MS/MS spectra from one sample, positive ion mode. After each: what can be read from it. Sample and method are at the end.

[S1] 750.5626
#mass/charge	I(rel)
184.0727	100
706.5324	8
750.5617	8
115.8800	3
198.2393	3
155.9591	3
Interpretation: Probably PS O-34:0, C40H80NO9P, as [M+H]+. Estimated probability 0.81.
Peak assignments: m/z 750.5617 C40H81NO9P+ precursor; m/z 184.0727 C5H15NO4P+

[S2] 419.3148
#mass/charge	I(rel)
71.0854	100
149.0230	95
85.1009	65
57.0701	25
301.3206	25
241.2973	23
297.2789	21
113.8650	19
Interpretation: Tentative formulas, best first: C26H43O4+ (score 0.83, explains 73%). If right, neutral C26H42O4, [M+H]+. Under C26H43O4+: fragments: 297.2789 C19H37O2+, 149.0230 C8H5O3+, 85.1009 C6H13+, 71.0854 C5H11+, 57.0701 C4H9+. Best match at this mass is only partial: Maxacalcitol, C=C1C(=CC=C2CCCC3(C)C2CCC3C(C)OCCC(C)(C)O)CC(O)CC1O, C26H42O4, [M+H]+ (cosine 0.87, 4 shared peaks).

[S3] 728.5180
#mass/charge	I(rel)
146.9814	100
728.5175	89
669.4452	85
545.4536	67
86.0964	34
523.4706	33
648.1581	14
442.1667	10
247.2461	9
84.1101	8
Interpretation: Likely formula C38H76NO8P ([M+Na]+, ion C38H76NNaO8P+). Estimated probability 0.87.
Peak assignments: m/z 728.5175 C38H76NNaO8P+ precursor; m/z 669.4452 C35H67NaO8P+ loss of C3H9N; m/z 523.4706 C33H63O4+; m/z 146.9814 C2H5NaO4P+; m/z 86.0964 C5H12N+

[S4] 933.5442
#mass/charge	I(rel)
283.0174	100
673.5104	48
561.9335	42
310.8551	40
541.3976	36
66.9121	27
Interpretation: Probably PI 40:6, C49H83O13P, as [M+Na]+. Estimated probability 0.80.
Peak assignments: m/z 673.5104 C36H75NaO7P+; m/z 283.0174 C6H13NaO9P+

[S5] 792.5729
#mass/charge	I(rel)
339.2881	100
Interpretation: Likely formula C42H79O10P ([M+NH4]+, ion C42H83NO10P+). Estimated probability 0.81.
Peak assignments: m/z 339.2881 C21H39O3+

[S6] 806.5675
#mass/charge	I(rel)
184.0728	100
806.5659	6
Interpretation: Likely formula C46H80NO8P ([M+H]+, ion C46H81NO8P+). Likely class: Glycerophospholipids. Estimated probability 0.88.
Peak assignments: m/z 806.5659 C46H81NO8P+ precursor; m/z 184.0728 C5H15NO4P+

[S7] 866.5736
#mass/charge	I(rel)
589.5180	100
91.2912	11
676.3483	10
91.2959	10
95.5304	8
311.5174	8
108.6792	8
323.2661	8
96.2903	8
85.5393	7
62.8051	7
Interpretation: Probably PI 35:2, C44H81O13P, as [M+NH4]+. Estimated probability 0.81.
Peak assignments: m/z 589.5180 C38H69O4+

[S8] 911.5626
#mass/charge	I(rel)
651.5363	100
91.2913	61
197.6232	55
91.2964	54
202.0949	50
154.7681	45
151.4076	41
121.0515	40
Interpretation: Ion formula probably C49H84O13P+. This ion alone may not settle the call. Much of the strong signal is not assigned to this ion.

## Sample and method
Sample origin: Homo sapiens
Acquired on: Thermo Q Exactive Orbitrap
Sample: genotype: THEM6 overexpression; extract: butanol-methanol 1:1; strain: CWR22res; material: prostate cancer cells; chromatography: Reversed phase; Acquity CSH C18 (100 x 2.1mm, 1.7um); condition: CWR22res_T6_OE
Data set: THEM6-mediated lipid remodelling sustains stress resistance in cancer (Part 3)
